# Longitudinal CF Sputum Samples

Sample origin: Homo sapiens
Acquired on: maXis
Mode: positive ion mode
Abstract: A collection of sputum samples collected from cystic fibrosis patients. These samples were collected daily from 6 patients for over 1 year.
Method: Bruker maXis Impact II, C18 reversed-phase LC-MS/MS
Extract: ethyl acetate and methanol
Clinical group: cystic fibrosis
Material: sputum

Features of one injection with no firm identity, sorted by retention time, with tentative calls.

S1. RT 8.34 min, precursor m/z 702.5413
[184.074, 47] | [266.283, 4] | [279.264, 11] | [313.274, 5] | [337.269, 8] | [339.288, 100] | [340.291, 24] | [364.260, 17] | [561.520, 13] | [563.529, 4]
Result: The ion is C39H77NO7P+.

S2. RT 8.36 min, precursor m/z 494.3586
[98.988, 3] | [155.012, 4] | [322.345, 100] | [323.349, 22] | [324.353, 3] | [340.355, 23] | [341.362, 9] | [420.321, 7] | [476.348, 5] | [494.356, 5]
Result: The ion is C25H53NO6P+. A better scan would help confirm this.

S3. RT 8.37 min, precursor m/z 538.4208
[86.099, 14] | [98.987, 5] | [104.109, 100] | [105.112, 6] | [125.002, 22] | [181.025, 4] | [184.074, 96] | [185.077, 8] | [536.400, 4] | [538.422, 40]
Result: The ion is C28H61NO6P+. A better scan would help confirm this.

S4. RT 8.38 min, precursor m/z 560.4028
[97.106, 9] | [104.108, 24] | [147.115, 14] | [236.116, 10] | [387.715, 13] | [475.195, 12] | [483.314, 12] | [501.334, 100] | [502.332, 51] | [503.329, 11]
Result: Tentatively the lipid LPC O-20:0 (C28H60NO6P, [M+Na]+).

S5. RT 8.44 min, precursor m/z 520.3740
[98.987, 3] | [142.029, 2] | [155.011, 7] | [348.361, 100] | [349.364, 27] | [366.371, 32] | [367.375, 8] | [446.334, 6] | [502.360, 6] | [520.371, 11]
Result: Tentative composition C27H55NO6P+. A better scan would help confirm this.

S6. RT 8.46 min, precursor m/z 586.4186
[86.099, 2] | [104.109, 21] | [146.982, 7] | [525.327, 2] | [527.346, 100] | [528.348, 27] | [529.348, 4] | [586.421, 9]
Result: Likely the lipid LPC O-22:1 (C30H62NO6P, [M+Na]+). (p = 0.79).
Peak formulas, by exact mass: 586.421: C30H62NNaO6P+ precursor; 527.346: C27H53NaO6P+ loss of C3H9N; 146.982: C2H5NaO4P+

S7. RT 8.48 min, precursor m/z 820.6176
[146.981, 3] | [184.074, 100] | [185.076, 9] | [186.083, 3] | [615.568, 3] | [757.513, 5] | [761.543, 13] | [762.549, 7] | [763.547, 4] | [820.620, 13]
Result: C48H87NO7P+; most likely C48H86NO7P as [M+H]+. No structure assigned. A better scan would help confirm this. (p = 0.78).
Peak formulas, by exact mass: 820.620: C48H87NO7P+ precursor; 762.549: C44H77NO7P+ loss of C4H10

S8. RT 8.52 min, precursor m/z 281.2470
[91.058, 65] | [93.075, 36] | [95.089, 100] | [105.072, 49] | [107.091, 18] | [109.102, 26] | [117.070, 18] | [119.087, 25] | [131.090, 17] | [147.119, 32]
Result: The ion is C18H33O2+. A better scan would help confirm this. Much of the strong signal is not assigned to this ion.

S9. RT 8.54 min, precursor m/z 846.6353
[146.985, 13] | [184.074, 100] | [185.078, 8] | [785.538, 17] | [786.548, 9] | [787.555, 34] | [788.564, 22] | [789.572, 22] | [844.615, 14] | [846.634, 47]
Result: C50H89NO7P+; most likely C50H88NO7P as [M+H]+. No structure assigned. Likely class: Glycerophospholipids. A better scan would help confirm this. (p = 0.82).
Peak formulas, by exact mass: 846.634: C50H89NO7P+ precursor; 789.572: C46H80NO7P+•; 788.564: C46H79NO7P+ loss of C4H10; 146.985: C4H4O4P+

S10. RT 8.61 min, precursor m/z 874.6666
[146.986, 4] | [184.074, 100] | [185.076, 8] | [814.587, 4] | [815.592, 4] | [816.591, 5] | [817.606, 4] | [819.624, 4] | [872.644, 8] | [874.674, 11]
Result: Tentatively the lipid PC O-44:7 (C52H92NO7P, [M+H]+). A better scan would help confirm this. (p = 0.69).
Peak formulas, by exact mass: 874.674: C52H93NO7P+ precursor; 819.624: C49H88O7P+ loss of C3H5N; 816.591: C48H83NO7P+ loss of C4H10

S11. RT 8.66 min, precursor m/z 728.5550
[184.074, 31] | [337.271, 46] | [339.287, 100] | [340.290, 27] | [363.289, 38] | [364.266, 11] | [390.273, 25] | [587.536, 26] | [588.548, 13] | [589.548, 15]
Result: The ion is C41H79NO7P+. A better scan would help confirm this.

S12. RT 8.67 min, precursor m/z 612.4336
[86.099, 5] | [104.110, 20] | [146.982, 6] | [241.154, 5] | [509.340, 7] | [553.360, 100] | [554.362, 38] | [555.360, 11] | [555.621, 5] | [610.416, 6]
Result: The ion is C32H64NNaO6P+. This ion alone may not settle the call.

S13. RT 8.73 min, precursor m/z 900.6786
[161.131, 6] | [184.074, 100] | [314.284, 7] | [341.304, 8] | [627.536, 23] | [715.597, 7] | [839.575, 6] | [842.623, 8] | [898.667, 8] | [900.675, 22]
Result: Tentatively the lipid PC O-46:8 (C54H94NO7P, [M+H]+). (p = 0.58).
Peak formulas, by exact mass: 900.675: C54H95NO7P+ precursor; 627.536: C41H71O4+; 341.304: C21H41O3+; 314.284: C22H36N+

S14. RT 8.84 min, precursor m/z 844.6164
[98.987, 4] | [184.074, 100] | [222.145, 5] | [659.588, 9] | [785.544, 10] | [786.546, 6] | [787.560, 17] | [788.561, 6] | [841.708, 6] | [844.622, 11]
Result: Tentatively the lipid PC O-42:8 (C50H86NO7P, [M+H]+). (p = 0.58).
Peak formulas, by exact mass: 844.622: C50H87NO7P+ precursor; 786.546: C46H77NO7P+ loss of C4H10

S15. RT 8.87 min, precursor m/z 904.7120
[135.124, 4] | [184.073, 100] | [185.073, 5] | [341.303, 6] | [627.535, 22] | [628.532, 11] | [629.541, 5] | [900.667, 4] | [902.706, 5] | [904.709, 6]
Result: Tentatively the lipid PC O-46:6 (C54H98NO7P, [M+H]+). A better scan would help confirm this. (p = 0.69).
Peak formulas, by exact mass: 628.532: C40H70NO4+; 627.535: C41H71O4+
